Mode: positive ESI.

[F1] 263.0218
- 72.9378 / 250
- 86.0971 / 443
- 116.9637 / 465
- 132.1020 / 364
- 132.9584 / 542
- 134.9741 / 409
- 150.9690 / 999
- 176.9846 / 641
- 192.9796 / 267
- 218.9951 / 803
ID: Reads as inorganic or metal-containing ion. Confidence 0.80. RT 116 s.

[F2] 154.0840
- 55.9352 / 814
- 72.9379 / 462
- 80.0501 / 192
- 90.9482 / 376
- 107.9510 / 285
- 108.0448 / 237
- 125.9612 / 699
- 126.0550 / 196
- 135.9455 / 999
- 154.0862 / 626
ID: Small ions: 108.0448 C6H6NO+, 80.0501 C5H6N+. No formula scored well. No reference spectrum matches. RT 119 s.

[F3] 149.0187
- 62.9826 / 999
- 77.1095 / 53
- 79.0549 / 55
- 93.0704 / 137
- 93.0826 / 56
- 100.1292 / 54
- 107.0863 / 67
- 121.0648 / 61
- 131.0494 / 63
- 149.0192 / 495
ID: Reads as inorganic or metal-containing ion. This scan alone may not settle the call. Confidence 0.78. RT 116 s.

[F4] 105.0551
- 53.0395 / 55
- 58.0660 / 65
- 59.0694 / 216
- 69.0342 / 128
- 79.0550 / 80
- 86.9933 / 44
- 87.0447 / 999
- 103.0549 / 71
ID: C4H9O3+; most likely C4H8O3 as [M+H]+. No structure assigned. Confidence 0.75. RT 117 s.
Peak assignments: 87.0447 = C4H7O2+ (loss of H2O) | 69.0342 = C4H5O+ (loss of 2 H2O)
Structure candidates for C4H8O3 [M+H]+, most likely first: 12% 4-Hydroxybutyric acid, O=C(O)CCCO | 88% other

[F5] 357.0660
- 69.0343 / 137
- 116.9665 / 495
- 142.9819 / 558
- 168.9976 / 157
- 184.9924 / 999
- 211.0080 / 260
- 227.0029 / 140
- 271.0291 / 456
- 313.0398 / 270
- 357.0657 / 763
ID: Precursor loses C6H10O4 to 211.0080. Small ions: 69.0343 C4H5O+. No formula scored well. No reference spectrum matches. RT 116 s.

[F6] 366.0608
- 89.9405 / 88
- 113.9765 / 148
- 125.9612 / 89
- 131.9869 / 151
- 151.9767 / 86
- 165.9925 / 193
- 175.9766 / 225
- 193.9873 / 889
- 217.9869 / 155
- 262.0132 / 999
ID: Reads as inorganic or metal-containing ion. Confidence 0.80. RT 116 s.

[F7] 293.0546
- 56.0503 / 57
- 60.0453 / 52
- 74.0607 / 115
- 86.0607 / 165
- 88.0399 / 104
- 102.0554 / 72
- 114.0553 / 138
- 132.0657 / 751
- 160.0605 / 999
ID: Small ions: 132.0657 C5H10NO3+, 114.0553 C5H8NO2+, 102.0554 C4H8NO2+, 88.0399 C3H6NO2+, 86.0607 C4H8NO+, 74.0607 C3H8NO+. No formula scored well. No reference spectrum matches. RT 117 s.

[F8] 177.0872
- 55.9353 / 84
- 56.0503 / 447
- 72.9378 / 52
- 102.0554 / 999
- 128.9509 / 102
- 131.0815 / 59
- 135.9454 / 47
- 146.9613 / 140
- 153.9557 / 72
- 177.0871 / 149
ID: [M+H]+ of C6H12N2O4, probably Ethylenediaminediacetic acid, O=C(O)CNCCNCC(=O)O. Likely class: Carboxylic acids and derivatives. Confidence 0.70. RT 120 s.
Peak assignments: 177.0871 = C6H13N2O4+ precursor | 131.0815 = C5H11N2O2+ (loss of CH2O2) | 102.0554 = C4H8NO2+ (*CCNCC(=O)O) | 56.0503 = C3H6N+
Structure candidates for C6H12N2O4 [M+H]+, most likely first: 70% Ethylenediaminediacetic acid, O=C(O)CNCCNCC(=O)O | 5% 2-amino-4-(2-aminoacetyl)oxybutanoic acid, NCC(=O)OCCC(N)C(=O)O | 25% other

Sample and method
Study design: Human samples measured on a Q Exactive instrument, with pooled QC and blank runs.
Sample: run type: pooled QC; method: Q Exactive
Project: data grenoble-08-06-2020-blabla
